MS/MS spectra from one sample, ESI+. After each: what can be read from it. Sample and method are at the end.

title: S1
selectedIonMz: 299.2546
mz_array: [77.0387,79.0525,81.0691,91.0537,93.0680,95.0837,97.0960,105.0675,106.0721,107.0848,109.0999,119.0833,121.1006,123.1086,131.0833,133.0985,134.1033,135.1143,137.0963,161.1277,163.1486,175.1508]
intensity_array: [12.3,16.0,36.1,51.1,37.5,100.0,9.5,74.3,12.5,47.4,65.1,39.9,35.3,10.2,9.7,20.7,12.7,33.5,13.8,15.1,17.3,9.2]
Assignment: Low-mass fragments fit 91.0537 C7H7+, 81.0691 C6H9+, 77.0387 C6H5+. Often a marker: 91.0537 (benzyl or tropylium); isomers are possible. Observed at 6.9 min.

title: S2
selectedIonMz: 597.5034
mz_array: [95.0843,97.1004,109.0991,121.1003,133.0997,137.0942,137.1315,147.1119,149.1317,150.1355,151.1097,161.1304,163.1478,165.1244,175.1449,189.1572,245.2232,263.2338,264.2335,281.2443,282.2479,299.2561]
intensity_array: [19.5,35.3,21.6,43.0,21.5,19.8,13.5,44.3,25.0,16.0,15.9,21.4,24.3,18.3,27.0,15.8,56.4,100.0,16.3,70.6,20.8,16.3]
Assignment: Low-mass fragments fit 163.1478 C12H19+, 149.1317 C11H17+, 147.1119 C6H15N2O2+, 137.1315 C10H17+, 121.1003 C9H13+, 97.1004 C7H13+. Observed at 6.9 min.

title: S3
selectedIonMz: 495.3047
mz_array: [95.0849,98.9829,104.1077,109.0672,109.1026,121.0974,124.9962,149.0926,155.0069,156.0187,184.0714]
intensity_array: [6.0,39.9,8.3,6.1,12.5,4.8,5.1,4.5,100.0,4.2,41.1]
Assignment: Low-mass fragments fit 104.1077 C5H14NO+, 95.0849 C7H11+. Observed at 6.9 min.

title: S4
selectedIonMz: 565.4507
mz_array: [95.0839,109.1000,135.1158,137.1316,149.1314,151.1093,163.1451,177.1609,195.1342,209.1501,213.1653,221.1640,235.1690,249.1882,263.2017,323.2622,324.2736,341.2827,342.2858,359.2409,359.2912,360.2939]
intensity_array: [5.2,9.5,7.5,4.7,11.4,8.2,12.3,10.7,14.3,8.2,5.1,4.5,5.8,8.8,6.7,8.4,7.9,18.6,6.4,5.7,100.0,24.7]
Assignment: Low-mass fragments fit 149.1314 C11H17+, 135.1158 C10H15+. Observed at 7.2 min.

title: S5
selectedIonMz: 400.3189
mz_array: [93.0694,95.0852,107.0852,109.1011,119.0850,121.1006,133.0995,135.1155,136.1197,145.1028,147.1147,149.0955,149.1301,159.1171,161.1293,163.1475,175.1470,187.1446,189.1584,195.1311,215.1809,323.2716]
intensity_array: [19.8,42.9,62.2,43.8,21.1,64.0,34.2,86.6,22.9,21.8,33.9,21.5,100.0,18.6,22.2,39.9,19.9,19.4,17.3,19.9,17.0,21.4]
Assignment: Best ion formula, uncertain: C26H42NO2+. This ion alone may not settle the call. Observed at 7.2 min.

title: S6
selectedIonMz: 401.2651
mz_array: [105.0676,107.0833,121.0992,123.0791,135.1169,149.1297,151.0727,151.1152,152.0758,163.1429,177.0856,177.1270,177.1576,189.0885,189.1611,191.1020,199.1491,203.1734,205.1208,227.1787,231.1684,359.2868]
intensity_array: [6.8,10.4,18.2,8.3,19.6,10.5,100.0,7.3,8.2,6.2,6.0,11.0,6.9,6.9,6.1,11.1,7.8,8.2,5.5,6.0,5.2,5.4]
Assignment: Best ion formula, uncertain: C25H37O4+. This scan alone may not settle the call. Much of the strong signal is not assigned to this ion. Observed at 7.3 min.

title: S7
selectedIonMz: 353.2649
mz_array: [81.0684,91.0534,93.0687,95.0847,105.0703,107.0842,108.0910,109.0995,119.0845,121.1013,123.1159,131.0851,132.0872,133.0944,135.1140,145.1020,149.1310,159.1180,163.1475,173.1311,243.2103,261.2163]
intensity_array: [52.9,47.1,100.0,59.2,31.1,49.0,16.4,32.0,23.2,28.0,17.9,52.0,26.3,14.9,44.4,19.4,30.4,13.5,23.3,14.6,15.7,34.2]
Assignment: Low-mass fragments fit 131.0851 C10H11+, 123.1159 C9H15+, 121.1013 C9H13+, 105.0703 C8H9+, 95.0847 C7H11+, 91.0534 C7H7+. Often a marker: 91.0534 (benzyl or tropylium); isomers are possible. Observed at 7.3 min.

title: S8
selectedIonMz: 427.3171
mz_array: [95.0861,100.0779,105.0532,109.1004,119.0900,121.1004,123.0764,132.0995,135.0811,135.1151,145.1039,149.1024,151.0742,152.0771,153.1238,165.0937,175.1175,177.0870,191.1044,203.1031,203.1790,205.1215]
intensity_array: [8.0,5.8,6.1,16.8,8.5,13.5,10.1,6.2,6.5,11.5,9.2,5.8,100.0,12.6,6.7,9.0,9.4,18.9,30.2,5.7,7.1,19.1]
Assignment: Best ion formula, uncertain: C28H43O3+. This scan alone may not settle the call. Observed at 7.3 min.
Annotated peaks: m/z 95.0861 C7H11+ | m/z 109.1004 C8H13+ | m/z 121.1004 C9H13+ | m/z 135.0811 C9H11O+ | m/z 151.0742 C9H11O2+ | m/z 203.1790 C15H23+ | m/z 205.1215 C13H17O2+

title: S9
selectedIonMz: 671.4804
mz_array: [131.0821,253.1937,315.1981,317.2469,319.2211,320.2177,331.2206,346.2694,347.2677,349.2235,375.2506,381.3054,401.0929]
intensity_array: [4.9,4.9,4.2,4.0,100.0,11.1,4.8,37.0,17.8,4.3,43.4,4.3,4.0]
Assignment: Best ion formula, uncertain: C39H68NaO7+. This scan alone may not settle the call. Observed at 7.3 min.

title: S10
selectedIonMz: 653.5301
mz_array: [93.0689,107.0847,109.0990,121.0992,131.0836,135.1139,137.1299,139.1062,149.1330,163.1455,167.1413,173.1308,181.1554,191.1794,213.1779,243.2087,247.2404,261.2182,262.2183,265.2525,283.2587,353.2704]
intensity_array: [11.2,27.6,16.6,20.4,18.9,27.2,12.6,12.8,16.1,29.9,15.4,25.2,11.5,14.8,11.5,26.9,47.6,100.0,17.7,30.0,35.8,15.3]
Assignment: Best ion formula, uncertain: C39H73O7+. Much of the strong signal is not assigned to this ion. Observed at 7.4 min.

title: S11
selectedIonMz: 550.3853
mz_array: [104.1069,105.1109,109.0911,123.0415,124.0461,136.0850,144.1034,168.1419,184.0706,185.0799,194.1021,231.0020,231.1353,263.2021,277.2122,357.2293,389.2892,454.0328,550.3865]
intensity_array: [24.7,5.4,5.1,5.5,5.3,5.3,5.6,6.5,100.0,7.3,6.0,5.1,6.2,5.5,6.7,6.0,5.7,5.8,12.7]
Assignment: Composition C28H57NO7P+; not identified further. This scan alone may not settle the call. Observed at 7.5 min.

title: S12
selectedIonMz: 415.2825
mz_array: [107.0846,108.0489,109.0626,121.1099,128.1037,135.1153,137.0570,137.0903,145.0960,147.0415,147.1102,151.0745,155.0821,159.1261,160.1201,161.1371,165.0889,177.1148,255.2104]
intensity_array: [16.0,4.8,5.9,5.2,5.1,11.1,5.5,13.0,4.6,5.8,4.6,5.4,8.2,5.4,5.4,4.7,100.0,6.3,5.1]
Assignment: Best ion formula, uncertain: C26H39O4+. This scan alone may not settle the call. Much of the strong signal is not assigned to this ion. Observed at 7.5 min.

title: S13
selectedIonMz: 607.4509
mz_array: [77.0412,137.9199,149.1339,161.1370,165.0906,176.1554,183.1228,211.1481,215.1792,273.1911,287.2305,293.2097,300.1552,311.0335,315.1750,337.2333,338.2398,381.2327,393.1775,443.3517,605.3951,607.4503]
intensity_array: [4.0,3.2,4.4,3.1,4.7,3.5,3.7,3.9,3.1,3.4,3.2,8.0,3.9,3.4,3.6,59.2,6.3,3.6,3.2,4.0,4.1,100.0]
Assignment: Best ion formula, uncertain: C34H64NaO7+. Observed at 7.6 min.
Annotated peaks: m/z 165.0906 C10H13O2+ | m/z 211.1481 C16H19+ | m/z 215.1792 C16H23+ | m/z 337.2333 C18H34NaO4+ | m/z 443.3517 C27H48NaO3+ | m/z 607.4503 precursor

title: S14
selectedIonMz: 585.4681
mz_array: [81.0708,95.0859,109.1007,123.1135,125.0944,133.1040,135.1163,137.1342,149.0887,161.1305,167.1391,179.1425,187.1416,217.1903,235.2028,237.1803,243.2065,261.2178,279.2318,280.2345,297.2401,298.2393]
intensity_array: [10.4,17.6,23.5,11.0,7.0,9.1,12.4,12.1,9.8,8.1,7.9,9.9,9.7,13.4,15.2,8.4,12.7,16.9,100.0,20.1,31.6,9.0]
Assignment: Best ion formula, uncertain: C34H65O7+. Observed at 7.6 min.
Annotated peaks: m/z 81.0708 C6H9+ | m/z 95.0859 C7H11+ | m/z 109.1007 C8H13+ | m/z 135.1163 C10H15+ | m/z 179.1425 C12H19O+ | m/z 279.2318 C18H31O2+ | m/z 297.2401 C18H33O3+

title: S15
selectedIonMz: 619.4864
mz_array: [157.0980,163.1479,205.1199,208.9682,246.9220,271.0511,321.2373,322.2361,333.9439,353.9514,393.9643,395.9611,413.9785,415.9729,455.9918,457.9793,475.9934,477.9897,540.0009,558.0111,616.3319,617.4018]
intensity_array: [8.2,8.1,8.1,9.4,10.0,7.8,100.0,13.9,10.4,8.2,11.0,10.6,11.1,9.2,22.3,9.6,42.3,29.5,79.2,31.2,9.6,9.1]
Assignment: Best ion formula, uncertain: C36H68NaO6+. This scan alone may not settle the call. Much of the strong signal is not assigned to this ion. Observed at 7.6 min.

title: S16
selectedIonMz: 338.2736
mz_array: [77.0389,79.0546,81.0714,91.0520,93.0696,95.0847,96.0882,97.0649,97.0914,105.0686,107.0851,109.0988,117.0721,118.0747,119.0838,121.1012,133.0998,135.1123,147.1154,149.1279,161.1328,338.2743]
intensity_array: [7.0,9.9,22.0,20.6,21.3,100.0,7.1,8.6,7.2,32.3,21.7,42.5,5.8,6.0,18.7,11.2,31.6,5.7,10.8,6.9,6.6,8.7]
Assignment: Low-mass fragments fit 149.1279 C6H17N2O2+, 135.1123 C5H15N2O2+, 121.1012 C9H13+, 107.0851 C8H11+, 97.0649 C6H9O+, 95.0847 C7H11+, 93.0696 C7H9+, 79.0546 C6H7+, 77.0389 C6H5+. Observed at 7.7 min.

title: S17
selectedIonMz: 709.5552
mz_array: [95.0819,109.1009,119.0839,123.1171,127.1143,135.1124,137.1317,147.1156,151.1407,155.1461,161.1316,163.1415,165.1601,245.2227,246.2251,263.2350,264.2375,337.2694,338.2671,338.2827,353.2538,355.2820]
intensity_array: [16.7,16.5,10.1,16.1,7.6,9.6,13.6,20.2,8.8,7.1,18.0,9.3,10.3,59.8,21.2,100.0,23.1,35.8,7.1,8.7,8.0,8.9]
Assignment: Low-mass fragments fit 161.1316 C12H17+, 137.1317 C10H17+, 135.1124 C5H15N2O2+, 123.1171 C9H15+, 109.1009 C8H13+. Observed at 7.8 min.

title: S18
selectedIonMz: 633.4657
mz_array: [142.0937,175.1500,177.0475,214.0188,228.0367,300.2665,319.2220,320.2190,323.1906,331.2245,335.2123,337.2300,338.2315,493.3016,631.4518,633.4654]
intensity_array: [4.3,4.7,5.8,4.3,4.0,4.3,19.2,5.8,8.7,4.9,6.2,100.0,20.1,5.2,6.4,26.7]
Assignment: Best ion formula, uncertain: C36H66NaO7+. Much of the strong signal is not assigned to this ion. Observed at 7.9 min.

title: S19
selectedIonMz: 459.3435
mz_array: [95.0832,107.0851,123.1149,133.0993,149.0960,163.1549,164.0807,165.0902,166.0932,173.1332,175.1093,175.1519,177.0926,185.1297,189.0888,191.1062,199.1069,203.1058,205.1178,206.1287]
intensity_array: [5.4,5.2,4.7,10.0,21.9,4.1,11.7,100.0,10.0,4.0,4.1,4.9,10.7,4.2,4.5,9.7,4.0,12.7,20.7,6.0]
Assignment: Composition C29H47O4+; not identified further. This scan alone may not settle the call. Observed at 8.3 min.
Annotated peaks: m/z 107.0851 C8H11+ | m/z 149.0960 C10H13O+ | m/z 165.0902 C10H13O2+ | m/z 173.1332 C13H17+ | m/z 191.1062 C12H15O2+ | m/z 203.1058 C13H15O2+

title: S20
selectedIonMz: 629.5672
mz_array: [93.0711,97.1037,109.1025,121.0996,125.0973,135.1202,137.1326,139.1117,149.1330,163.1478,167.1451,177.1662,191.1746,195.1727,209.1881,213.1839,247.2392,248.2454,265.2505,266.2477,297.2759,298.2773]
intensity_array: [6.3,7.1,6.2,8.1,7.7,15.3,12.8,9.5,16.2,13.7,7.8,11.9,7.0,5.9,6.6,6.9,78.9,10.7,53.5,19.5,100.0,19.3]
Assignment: Low-mass fragments fit 163.1478 C12H19+, 149.1330 C11H17+, 137.1326 C10H17+. Observed at 8.3 min.

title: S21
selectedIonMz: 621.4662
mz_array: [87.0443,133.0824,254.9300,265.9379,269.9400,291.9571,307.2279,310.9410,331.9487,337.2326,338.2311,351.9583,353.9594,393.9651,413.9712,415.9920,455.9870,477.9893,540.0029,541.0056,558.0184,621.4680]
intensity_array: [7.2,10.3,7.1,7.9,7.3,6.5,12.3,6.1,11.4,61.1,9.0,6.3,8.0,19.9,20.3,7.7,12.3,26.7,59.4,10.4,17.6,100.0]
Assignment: Best ion formula, uncertain: C35H66NaO7+. This scan alone may not settle the call. Much of the strong signal is not assigned to this ion. Observed at 8.4 min.

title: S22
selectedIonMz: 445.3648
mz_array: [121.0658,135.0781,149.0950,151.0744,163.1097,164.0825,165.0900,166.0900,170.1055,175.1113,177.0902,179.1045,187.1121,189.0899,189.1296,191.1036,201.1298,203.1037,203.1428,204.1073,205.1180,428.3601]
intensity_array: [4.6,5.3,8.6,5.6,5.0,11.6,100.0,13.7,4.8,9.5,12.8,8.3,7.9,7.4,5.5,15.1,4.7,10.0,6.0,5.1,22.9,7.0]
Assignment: Best ion formula, uncertain: C29H49O3+. Observed at 9.2 min.
Candidates for C29H48O3 [M+H]+, with the chance of each: 0.07 Cc1c(C)c2c(c(C)c1O)CC(=O)C(C)(CCCC(C)CCCC(C)CCCC(C)C)O2 | 0.06 Cc1c(C)c2c(c(C)c1O)CCC(C)(CCCC(C)CCCC(C)CCCC1(C)CO1)O2 (in silico) | 0.05 Cc1c(C)c2c(c(C)c1O)CCC(C)(CCCC(C)CCCC(C)CCCC(C)C=O)O2 (in silico) | 0.82 other
Annotated peaks: m/z 149.0950 C10H13O+ | m/z 151.0744 C9H11O2+ | m/z 164.0825 C10H12O2+• | m/z 165.0900 C10H13O2+ | m/z 175.1113 C12H15O+ | m/z 177.0902 C11H13O2+ | m/z 187.1121 C13H15O+ | m/z 189.0899 C12H13O2+ | m/z 203.1428 C14H19O+

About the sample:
Species: Mus musculus
MS platform: maXis
Study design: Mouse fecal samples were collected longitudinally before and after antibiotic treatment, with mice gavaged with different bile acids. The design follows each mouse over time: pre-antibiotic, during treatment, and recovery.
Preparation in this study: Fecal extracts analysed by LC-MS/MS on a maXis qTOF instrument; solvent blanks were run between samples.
Run details: time: before antibiotics; material: feces; method: maXis qTOF, LC-MS/MS; treatment: antibiotics (ampicillin, vancomycin, neomycin, metronidazole) and bile acid gavage
Study: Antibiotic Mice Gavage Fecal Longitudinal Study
Tags: Bile Acids, Gavage Mice, Fecal Longitudinal
Repository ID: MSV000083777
